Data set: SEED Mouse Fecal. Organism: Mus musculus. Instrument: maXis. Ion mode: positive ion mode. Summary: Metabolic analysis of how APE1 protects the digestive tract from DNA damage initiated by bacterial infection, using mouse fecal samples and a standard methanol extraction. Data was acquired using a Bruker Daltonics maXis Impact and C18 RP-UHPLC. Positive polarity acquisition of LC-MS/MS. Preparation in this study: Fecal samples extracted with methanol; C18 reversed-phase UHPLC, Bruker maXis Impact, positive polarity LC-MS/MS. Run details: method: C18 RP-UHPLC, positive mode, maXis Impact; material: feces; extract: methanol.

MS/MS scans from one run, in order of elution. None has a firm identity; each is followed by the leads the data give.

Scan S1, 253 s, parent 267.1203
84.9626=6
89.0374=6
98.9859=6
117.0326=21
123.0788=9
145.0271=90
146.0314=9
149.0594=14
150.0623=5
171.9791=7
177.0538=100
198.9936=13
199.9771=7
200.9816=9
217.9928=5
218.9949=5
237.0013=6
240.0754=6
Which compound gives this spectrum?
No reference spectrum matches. Candidate ion formulas, none certain: C14H19O5+ (48% of fragment height).

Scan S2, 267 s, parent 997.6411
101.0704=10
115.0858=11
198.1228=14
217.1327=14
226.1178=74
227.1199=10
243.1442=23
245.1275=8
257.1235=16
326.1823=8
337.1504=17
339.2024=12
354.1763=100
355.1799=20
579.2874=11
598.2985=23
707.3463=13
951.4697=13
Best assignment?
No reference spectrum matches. No confident formula. Low-mass fragments fit 115.0858 C5H11N2O+, 101.0704 C4H9N2O+.

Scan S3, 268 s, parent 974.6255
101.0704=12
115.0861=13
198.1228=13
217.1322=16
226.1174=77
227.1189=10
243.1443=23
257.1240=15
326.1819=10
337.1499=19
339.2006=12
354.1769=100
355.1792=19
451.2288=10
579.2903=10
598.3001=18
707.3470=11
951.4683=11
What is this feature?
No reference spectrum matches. No confident formula. Low-mass fragments fit 115.0861 C5H11N2O+, 101.0704 C4H9N2O+.

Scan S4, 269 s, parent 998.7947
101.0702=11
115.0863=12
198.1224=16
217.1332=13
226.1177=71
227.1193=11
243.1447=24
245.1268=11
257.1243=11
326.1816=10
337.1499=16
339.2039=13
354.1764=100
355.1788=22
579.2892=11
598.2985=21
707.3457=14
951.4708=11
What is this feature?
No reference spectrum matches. No confident formula. Low-mass fragments fit 115.0863 C5H11N2O+, 101.0702 C4H9N2O+.

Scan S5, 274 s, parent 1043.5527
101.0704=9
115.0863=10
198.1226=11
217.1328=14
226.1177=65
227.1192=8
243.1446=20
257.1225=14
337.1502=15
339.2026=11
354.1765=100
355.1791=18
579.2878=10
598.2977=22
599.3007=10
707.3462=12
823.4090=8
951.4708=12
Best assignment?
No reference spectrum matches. No confident formula. Low-mass fragments fit 115.0863 C5H11N2O+, 101.0704 C4H9N2O+.

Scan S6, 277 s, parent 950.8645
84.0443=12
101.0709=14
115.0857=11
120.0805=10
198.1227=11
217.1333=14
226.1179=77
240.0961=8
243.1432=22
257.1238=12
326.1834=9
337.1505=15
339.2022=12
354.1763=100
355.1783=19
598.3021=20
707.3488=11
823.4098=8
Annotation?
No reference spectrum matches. No confident formula. Low-mass fragments fit 120.0805 C8H10N+, 115.0857 C5H11N2O+, 101.0709 C4H9N2O+, 84.0443 C4H6NO+.

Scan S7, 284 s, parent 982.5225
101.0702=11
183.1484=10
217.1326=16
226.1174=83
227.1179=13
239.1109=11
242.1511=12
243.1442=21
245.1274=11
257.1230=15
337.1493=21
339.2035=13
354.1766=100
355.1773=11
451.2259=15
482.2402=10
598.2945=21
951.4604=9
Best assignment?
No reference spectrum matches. No confident formula. Low-mass fragments fit 101.0702 C4H9N2O+.

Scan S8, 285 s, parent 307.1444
91.0534=8 [C7H7+]
119.0484=26 [C8H7O+]
120.0514=4
144.0797=21 [C10H10N+]
147.0433=100 [C9H7O2+]
148.0463=8
Annotation?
[M+H]+ of C19H18N2O2; best candidate, uncertain: O=C(C=Cc1ccc(O)cc1)NCCc1c[nH]c2ccccc12. Class: Indoles and derivatives. Estimated probability 0.57.
Chance of each structure for C19H18N2O2 [M+H]+: 0.57 O=C(C=Cc1ccc(O)cc1)NCCc1c[nH]c2ccccc12; 0.03 O=C(C=Cc1ccc(O)cc1)NCCc1cc2ccccc2[nH]1; 0.40 something else

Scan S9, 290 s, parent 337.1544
89.0384=4
117.0326=20 [C8H5O+]
144.0792=17 [C10H10N+ from *CCc1c[nH]c2ccccc12]
145.0277=92 [C9H5O2+]
146.0319=8
149.0588=15 [C9H9O2+ from *C=Cc1ccc(O)c(OC)c1]
177.0535=100 [C10H9O3+ feruloyl acylium]
178.0576=11
Identity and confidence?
[M+H]+ of C20H20N2O3, probably COc1cc(C=CC(=O)NCCc2c[nH]c3ccccc23)ccc1O. Estimated probability 0.74.
Chance of each structure for C20H20N2O3 [M+H]+: 0.74 COc1cc(C=CC(=O)NCCc2c[nH]c3ccccc23)ccc1O; 0.26 something else

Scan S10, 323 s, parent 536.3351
86.0943=5 [C5H12N+]
104.1072=13 [C5H14NO+]
123.0439=5 [C7H7O2+]
124.9998=4 [C2H6O4P+]
184.0723=100 [C5H15NO4P+]
209.0779=6 [C11H13O4+]
237.1096=4
265.1078=4
295.1503=4
323.1468=4
518.3187=14 [C26H49NO7P+]
What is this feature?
Tentatively the lipid LPC 18:2;O (C26H50NO8P, [M+H]+). Estimated probability 0.92.

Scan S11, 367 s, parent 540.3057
104.1063=20 [C5H14NO+]
107.0838=3
123.0409=11 [C5H8NaO2+]
139.0732=4
146.9804=29 [C2H5NaO4P+]
179.1007=3
181.0847=6 [C10H13O3+]
209.0763=3
235.1328=3
237.1106=11
244.0800=3
251.1259=4
335.2594=8
481.2328=100 [C23H39NaO7P+]
482.2339=25
483.2345=6
540.3114=8
Identity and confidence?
C26H48NNaO7P+; most likely C26H48NO7P as [M+Na]+. No structure assigned. Class: Glycerophospholipids. Estimated probability 0.93.

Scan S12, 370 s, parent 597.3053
95.0837=8 [C7H11+]
98.9839=8 [H4O4P+]
123.0410=9
123.1161=9 [C9H15+]
137.0588=7 [C8H9O2+]
155.0111=14
175.1443=6
181.0819=6
195.0988=7 [C11H15O3+]
205.0843=6 [C12H13O3+]
237.1073=7
261.0326=6
263.2349=6 [C18H31O+]
295.1507=6 [C16H23O5+]
337.2719=100 [C21H37O3+]
338.2769=26
339.2781=6
595.3139=10
Annotation?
Tentatively the lipid LPI 18:2 (C27H49O12P, [M+H]+). Estimated probability 0.56.

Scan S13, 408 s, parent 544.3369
86.0971=7 [C5H12N+]
104.1066=22 [C5H14NO+]
146.9810=26 [C2H5NaO4P+]
181.0820=5 [C8H14NaO3+]
195.0961=5 [C9H16NaO3+]
207.0980=5 [C10H16NaO3+]
209.0754=5 [C9H14NaO4+]
235.0988=4
237.1075=5 [C11H18NaO4+]
339.1859=4
339.2904=18
340.2762=6
441.2327=4
485.1710=4
485.2638=100 [C23H43NaO7P+]
486.2670=25
487.2684=4
544.3359=16 [C26H52NNaO7P+ (precursor)]
Annotation?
C26H52NNaO7P+; most likely C26H52NO7P as [M+Na]+. No structure assigned. Class: Glycerophospholipids. Estimated probability 0.95.

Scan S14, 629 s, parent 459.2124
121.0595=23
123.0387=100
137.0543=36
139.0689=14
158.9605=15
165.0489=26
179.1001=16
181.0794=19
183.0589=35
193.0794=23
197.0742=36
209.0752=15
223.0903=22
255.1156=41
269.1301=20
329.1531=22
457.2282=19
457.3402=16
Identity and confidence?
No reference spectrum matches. Candidate ion formulas, none certain: C24H31N2O7+ (84% of fragment height).

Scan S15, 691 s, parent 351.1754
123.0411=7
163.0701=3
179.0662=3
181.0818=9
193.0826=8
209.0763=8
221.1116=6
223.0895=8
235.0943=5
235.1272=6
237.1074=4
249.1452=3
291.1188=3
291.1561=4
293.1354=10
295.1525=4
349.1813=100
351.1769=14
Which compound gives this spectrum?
Ion formula probably C17H28NaO6+. This spectrum alone may not be enough to confirm it. Some main peaks are unassigned, so the spectrum may be mixed.

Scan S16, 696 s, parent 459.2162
121.0610=26 [C6H10NaO+]
123.0401=100 [C5H8NaO2+]
137.0551=40 [C6H10NaO2+]
181.0816=67 [C8H14NaO3+]
183.0605=49 [C7H12NaO4+]
193.0823=27 [C9H14NaO3+]
195.0944=21
197.0775=47 [C8H14NaO4+]
209.0761=26 [C9H14NaO4+]
211.0929=20 [C9H16NaO4+]
237.1074=26 [C11H18NaO4+]
251.1210=29
255.1163=67 [C11H20NaO5+]
267.1194=25 [C12H20NaO5+]
269.1346=32
329.1555=19
457.2361=23
457.2783=21
Best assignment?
Ion formula probably C20H36NaO10+. Another ion of the same compound would help confirm this. Estimated probability 0.69.
